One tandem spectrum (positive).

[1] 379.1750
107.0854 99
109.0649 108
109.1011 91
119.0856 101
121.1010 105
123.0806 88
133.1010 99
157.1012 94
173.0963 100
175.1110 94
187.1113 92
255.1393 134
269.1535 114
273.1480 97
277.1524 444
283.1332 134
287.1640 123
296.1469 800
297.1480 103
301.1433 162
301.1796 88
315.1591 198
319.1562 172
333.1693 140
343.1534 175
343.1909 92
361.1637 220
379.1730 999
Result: Likely formula C20H26O7 ([M+H]+, ion C20H27O7+). (p = 0.82). It comes off at 432 s.
Annotated peaks: 107.0854: C8H11+ | 109.0649: C7H9O+ | 109.1011: C8H13+ | 119.0856: C9H11+ | 121.1010: C9H13+ | 123.0806: C8H11O+ | 133.1010: C10H13+ | 157.1012: C12H13+ | 173.0963: C12H13O+ | 175.1110: C12H15O+ | 187.1113: C13H15O+ | 269.1535: C18H21O2+ | 273.1480: C17H21O3+ | 283.1332: C18H19O3+ (C2H8O4 lost) | 287.1640: C18H23O3+ (C2H4O4 lost) | 301.1433: C18H21O4+ (C2H6O3 lost) | 301.1796: C19H25O3+ (CH2O4 lost) | 315.1591: C19H23O4+ (CH2O2 + H2O lost) | 333.1693: C19H25O5+ (CH2O2 lost) | 343.1534: C20H23O5+ (2 H2O lost) | 361.1637: C20H25O6+ (H2O lost) | 379.1730: C20H27O7+ (precursor)

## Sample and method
Source given for the study: environmental samples
MS platform: Q Exactive
Sample: extract: PPL solid-phase extraction, methanol eluate; setting: dark incubation experiment; material: seawater dissolved organic matter extract
Title: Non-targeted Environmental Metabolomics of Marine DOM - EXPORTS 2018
